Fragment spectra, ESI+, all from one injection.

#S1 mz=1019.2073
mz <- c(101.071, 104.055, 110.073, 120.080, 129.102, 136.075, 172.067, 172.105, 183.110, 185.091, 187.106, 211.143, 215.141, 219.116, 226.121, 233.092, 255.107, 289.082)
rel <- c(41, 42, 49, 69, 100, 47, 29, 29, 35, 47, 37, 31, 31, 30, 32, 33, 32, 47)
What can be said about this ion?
By mass alone: 101.071 C4H9N2O+. RT = 7.6 min

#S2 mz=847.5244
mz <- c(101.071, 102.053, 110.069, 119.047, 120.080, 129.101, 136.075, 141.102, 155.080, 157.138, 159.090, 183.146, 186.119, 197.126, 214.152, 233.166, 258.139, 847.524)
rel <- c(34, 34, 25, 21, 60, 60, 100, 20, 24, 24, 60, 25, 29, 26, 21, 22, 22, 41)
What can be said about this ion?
By mass alone: 102.053 C4H8NO2+, 101.071 C4H9N2O+. RT = 7.6 min

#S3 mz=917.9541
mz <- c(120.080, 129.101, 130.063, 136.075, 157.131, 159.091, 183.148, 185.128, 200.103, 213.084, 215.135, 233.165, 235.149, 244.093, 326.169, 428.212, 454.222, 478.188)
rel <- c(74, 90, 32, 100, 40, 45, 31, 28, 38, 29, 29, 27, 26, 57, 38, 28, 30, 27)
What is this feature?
No confident match or formula. RT = 7.7 min

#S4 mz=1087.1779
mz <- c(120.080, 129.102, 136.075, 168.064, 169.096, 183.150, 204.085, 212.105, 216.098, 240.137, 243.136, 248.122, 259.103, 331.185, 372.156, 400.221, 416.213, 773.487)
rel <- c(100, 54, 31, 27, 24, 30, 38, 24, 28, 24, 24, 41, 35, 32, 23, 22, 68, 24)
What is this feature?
Unknown. RT = 7.9 min

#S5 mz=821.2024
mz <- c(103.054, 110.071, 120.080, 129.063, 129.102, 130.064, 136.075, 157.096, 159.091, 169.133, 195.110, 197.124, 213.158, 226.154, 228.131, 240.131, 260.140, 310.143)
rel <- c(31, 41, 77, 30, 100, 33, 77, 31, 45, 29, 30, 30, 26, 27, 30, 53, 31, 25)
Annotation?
By mass alone: 169.133 C9H17N2O+, 130.064 C9H8N+, 103.054 C8H7+. Often a marker: 130.064 (indole methylene); isomers are possible. RT = 7.9 min

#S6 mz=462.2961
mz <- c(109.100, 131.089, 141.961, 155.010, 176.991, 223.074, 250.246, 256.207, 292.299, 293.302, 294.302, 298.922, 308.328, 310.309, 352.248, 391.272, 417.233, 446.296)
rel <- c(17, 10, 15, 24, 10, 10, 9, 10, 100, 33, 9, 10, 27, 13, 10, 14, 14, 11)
annotation <- c("C8H13+", NA, NA, "C3H8O5P+", NA, NA, NA, NA, "C20H38N+", NA, NA, NA, "C21H42N+", "C20H40NO+", NA, NA, NA, NA)
Annotation?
Ion formula probably C23H45NO6P+. This ion alone may not settle the call. RT = 9.0 min

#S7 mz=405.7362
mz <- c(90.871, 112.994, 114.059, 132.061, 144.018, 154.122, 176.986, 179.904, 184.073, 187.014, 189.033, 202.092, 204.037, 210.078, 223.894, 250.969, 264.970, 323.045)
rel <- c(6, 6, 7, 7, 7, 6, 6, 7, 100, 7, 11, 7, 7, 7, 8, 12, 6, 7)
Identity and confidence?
Not annotated. RT = 9.1 min

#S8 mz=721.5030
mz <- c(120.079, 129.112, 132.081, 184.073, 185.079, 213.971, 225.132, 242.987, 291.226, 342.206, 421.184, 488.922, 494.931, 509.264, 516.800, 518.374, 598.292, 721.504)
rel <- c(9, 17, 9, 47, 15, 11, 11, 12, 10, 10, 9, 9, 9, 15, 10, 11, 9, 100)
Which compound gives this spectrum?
By mass alone: 132.081 C9H10N+. RT = 10.3 min

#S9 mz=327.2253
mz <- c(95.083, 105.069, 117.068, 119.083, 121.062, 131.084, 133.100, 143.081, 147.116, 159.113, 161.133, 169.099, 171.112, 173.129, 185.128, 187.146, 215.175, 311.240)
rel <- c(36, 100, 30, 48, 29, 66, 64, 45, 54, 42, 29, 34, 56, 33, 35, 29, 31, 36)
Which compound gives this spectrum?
By mass alone: 147.116 C11H15+, 105.069 C8H9+. Candidate ion formulas, none certain: C17H31N2O4+, score 0.12. RT = 10.9 min

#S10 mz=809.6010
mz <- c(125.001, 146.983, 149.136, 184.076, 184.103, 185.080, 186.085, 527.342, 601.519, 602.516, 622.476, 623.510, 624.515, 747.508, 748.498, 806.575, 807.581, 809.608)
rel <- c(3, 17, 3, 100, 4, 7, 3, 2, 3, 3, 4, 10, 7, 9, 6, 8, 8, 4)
annotation <- c(NA, "C4H4O4P+", NA, "C12H10NO+", NA, NA, NA, NA, NA, NA, NA, NA, "C37H70NO6+", NA, NA, NA, NA, NA)
Annotation?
Probably PC 34:1;O2, C42H82NO10P, as [M+NH4]+. RT = 13.6 min

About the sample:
Organism or sample type: Homo sapiens
Acquired on: maXis
Run details: method: aqueous extract, maXis; material: gastrointestinal mucosal biopsy or stool
Dataset: Human dataset
